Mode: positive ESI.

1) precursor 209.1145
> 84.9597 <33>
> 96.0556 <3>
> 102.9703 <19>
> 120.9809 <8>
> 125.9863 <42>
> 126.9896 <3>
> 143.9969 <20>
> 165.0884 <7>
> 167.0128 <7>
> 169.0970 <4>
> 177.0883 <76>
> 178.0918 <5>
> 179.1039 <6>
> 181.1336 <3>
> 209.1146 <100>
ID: Mass differences fit CH4O to 177.0883. Low-mass fragments fit 169.0970 C8H13N2O2+. Retention time: 8.9 min.

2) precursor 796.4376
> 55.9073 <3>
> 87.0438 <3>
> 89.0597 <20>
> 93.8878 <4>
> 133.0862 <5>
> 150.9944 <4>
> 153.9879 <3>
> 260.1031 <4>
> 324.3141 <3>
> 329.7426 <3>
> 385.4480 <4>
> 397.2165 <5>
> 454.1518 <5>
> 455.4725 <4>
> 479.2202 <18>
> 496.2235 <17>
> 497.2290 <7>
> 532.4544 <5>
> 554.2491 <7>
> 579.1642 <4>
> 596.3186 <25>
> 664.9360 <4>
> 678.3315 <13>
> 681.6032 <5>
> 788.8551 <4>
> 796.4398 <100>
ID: Low-mass fragments fit 133.0862 C6H13O3+, 89.0597 C4H9O2+, 87.0438 C4H7O2+. Often a marker: 133.0862 (polyethylene glycol unit), 89.0597 (polyethylene glycol unit); isomers are possible. Retention time: 8.9 min.

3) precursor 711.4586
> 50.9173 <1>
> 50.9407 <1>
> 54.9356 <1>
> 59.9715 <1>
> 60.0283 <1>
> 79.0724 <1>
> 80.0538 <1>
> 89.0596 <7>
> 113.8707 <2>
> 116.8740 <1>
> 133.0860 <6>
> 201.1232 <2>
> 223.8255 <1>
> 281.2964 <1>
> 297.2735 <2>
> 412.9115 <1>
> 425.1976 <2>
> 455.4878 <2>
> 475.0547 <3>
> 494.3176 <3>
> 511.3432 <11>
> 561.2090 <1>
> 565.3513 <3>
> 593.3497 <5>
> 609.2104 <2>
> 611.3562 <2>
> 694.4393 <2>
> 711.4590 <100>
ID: Low-mass fragments fit 133.0860 C6H13O3+, 89.0596 C4H9O2+. Often a marker: 133.0860 (polyethylene glycol unit), 89.0596 (polyethylene glycol unit); isomers are possible. Retention time: 9.0 min.

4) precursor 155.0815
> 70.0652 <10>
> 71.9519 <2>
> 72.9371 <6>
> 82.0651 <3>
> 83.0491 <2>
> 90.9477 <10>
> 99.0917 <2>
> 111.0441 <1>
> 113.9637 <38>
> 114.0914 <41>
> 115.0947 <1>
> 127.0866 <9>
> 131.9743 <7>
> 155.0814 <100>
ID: Ion formula C7H11N2O2+; adduct and structure open. Retention time: 8.9 min.

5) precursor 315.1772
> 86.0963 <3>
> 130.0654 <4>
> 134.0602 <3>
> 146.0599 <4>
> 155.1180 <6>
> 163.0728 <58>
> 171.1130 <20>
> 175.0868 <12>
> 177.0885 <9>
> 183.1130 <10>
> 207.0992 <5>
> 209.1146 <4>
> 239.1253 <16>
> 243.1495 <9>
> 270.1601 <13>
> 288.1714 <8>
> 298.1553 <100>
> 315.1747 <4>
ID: Not annotated. Retention time: 8.8 min.

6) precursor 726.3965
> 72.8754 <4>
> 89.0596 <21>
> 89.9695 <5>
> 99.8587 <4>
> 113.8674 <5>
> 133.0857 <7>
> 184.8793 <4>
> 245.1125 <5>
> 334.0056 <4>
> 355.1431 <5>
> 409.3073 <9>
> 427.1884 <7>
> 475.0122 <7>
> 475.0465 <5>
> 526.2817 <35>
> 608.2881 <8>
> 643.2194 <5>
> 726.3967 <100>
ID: Low-mass fragments fit 133.0857 C6H13O3+, 89.0596 C4H9O2+. Often a marker: 133.0857 (polyethylene glycol unit), 89.0596 (polyethylene glycol unit); isomers are possible. Retention time: 9.0 min.

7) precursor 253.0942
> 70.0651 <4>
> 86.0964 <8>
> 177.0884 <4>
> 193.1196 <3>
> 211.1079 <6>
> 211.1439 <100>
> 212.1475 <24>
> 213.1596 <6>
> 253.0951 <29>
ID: Ion formula C13H14N2NaO2+; adduct and structure open. This ion alone may not settle the call. Much of the strong signal is not assigned to this ion. Retention time: 8.8 min.

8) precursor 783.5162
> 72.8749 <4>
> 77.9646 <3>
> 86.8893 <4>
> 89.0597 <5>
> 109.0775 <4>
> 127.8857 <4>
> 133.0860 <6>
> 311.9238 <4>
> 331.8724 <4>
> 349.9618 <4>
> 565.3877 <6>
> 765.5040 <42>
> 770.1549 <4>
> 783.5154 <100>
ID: Low-mass fragments fit 133.0860 C6H13O3+, 89.0597 C4H9O2+. Retention time: 8.8 min.

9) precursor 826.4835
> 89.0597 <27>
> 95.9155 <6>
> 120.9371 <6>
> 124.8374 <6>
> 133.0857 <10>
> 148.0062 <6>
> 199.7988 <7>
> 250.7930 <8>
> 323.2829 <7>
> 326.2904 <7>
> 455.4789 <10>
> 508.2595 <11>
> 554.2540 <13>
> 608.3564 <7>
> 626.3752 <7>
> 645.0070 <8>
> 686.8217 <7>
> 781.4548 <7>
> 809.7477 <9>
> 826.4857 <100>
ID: Low-mass fragments fit 133.0857 C6H13O3+, 89.0597 C4H9O2+. Often a marker: 133.0857 (polyethylene glycol unit), 89.0597 (polyethylene glycol unit); isomers are possible. Retention time: 9.2 min.

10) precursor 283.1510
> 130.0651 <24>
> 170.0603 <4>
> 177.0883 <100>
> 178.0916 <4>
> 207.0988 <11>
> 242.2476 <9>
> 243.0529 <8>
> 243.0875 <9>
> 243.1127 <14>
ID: Low-mass fragments fit 130.0651 C9H8N+. Often a marker: 130.0651 (indole methylene); isomers are possible. Retention time: 8.9 min.

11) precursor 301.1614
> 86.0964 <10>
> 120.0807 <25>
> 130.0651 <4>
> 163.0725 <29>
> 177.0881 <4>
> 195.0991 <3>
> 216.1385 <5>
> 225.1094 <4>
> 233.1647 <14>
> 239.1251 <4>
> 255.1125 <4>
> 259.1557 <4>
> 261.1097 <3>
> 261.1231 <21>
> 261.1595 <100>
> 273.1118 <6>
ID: Low-mass fragments fit 86.0964 C5H12N+. Retention time: 8.8 min.

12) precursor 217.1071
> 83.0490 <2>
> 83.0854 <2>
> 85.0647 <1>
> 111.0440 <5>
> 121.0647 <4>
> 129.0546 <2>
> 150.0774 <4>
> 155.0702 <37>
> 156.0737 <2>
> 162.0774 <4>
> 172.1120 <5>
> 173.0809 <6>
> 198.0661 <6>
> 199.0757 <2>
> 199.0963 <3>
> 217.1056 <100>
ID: Likely formula C10H16O5 ([M+H]+, ion C10H17O5+). Estimated probability 0.80. Retention time: 8.5 min.
Assigned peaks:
m/z 83.0490 C5H7O+ (C5H10O4 lost)
m/z 83.0854 C6H11+ (C4H6O5 lost)
m/z 111.0440 C6H7O2+ (C4H10O3 lost)
m/z 121.0647 C8H9O+ (C2H8O4 lost)
m/z 129.0546 C6H9O3+ (C4H8O2 lost)
m/z 155.0702 C8H11O3+ (C2H6O2 lost)
m/z 173.0809 C8H13O4+ (C2H4O lost)
m/z 199.0963 C10H15O4+ (H2O lost)
m/z 217.1056 C10H17O5+ precursor
Structure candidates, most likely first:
Lactone G (AA-DEG), O=C1CCCCC(=O)OCCOCCO1 as [M+H]+: 0.30
bis(2-hydroxyethyl) hexanedioate, O=C(CCCCC(=O)OCCO)OCCO as [M+H-H2O]+: 0.20
none of these: 0.50

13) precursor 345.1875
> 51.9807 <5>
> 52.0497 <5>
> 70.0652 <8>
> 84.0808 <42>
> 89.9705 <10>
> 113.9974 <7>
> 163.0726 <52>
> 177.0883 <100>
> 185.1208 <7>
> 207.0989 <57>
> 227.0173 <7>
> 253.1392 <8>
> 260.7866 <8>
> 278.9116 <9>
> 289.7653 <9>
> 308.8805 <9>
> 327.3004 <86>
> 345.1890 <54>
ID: Low-mass fragments fit 84.0808 C5H10N+, 70.0652 C4H8N+. Often a marker: 84.0808 (lysine or pipecolate immonium); isomers are possible. Retention time: 8.9 min.

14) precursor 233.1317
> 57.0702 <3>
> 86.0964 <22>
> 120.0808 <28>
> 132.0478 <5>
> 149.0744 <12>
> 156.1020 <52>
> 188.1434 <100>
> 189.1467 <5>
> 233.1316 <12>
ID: Likely formula C10H20N2O2S ([M+H]+, ion C10H21N2O2S+). This spectrum alone may not be enough to confirm it. Estimated probability 0.70. Retention time: 9.2 min.
Assigned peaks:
m/z 86.0964 C5H12N+ (C5H9NO2S lost)
m/z 120.0808 C8H10N+ (C2H11NO2S lost)
m/z 132.0478 C5H10NOS+ (C5H11NO lost)
m/z 149.0744 C5H13N2OS+ (C5H8O lost)
m/z 156.1020 C8H14NO2+ (C2H7NS lost)
m/z 233.1316 C10H21N2O2S+ precursor
Structure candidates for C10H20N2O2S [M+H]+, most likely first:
CCC(C)C(=O)NCCC(=O)NCCS (in silico): 0.11
none of these: 0.89

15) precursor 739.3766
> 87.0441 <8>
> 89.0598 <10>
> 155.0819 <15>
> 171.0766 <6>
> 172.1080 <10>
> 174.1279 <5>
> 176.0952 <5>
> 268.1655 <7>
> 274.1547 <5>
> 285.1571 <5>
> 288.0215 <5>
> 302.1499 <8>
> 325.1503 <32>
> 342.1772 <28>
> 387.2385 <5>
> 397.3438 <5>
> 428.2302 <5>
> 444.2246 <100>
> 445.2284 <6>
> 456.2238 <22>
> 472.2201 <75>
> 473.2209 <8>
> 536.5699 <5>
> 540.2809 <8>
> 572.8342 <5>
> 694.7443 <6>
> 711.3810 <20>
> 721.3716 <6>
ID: Mass differences fit CO to 711.3810. Low-mass fragments fit 174.1279 C12H16N+, 172.1080 C7H14N3O2+, 171.0766 C7H11N2O3+, 155.0819 C7H11N2O2+, 89.0598 C4H9O2+, 87.0441 C4H7O2+. Retention time: 8.7 min.

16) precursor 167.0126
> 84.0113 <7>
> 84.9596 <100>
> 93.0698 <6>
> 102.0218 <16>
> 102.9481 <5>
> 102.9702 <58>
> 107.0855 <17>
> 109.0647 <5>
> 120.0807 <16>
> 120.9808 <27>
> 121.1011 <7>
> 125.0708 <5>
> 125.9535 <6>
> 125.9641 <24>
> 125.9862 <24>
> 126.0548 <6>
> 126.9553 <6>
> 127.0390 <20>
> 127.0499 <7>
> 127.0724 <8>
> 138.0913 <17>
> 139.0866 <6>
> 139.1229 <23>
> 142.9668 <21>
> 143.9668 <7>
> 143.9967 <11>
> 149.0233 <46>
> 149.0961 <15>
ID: No annotation. Retention time: 8.9 min.

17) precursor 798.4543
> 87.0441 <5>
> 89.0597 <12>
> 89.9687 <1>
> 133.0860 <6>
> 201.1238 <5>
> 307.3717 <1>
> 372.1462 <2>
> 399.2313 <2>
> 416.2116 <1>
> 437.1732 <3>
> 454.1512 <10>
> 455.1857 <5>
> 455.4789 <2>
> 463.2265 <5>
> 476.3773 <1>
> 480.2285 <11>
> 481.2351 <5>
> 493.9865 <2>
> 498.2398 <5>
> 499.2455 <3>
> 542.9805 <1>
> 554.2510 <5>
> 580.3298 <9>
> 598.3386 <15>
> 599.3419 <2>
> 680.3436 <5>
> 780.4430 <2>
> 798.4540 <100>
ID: Mass differences fit H2O to 780.4430. Low-mass fragments fit 133.0860 C6H13O3+, 89.0597 C4H9O2+, 87.0441 C4H7O2+. Often a marker: 133.0860 (polyethylene glycol unit), 89.0597 (polyethylene glycol unit); isomers are possible. Retention time: 8.8 min.

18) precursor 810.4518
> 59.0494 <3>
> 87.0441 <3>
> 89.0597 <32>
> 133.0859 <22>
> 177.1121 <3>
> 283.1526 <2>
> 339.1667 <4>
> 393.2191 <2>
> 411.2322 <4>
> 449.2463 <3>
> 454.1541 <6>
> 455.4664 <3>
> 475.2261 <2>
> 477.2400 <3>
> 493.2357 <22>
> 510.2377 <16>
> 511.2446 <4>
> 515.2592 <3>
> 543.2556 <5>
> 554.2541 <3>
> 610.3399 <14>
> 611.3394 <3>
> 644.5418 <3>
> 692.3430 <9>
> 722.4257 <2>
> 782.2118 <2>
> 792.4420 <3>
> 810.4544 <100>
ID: Mass differences fit H2O to 792.4420. Low-mass fragments fit 133.0859 C6H13O3+, 89.0597 C4H9O2+, 87.0441 C4H7O2+, 59.0494 C3H7O+. Often a marker: 133.0859 (polyethylene glycol unit), 89.0597 (polyethylene glycol unit); isomers are possible. Retention time: 9.1 min.

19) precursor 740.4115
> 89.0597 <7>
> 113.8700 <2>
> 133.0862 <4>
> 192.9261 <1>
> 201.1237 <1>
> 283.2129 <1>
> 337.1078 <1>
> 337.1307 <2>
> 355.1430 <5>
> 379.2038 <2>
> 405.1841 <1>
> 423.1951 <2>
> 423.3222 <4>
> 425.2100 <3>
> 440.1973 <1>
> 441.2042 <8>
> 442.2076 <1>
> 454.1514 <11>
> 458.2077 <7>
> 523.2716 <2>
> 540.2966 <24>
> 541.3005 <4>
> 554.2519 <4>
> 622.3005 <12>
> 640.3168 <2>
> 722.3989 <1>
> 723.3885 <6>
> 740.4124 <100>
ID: Low-mass fragments fit 133.0862 C6H13O3+, 89.0597 C4H9O2+. Often a marker: 133.0862 (polyethylene glycol unit), 89.0597 (polyethylene glycol unit); isomers are possible. Retention time: 9.1 min.

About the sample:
Organism or sample type: Micromonospora chokoriensis
Instrument: Q Exactive
Extract: Bligh and Dyer extraction, lower layer, methanol reconstituted
Method: Q Exactive
Medium: A1 agar
Title: Micromonospora DesFerrioxamines
Tags: Micromonospora, Desferrioxamine, Ferrioxamine
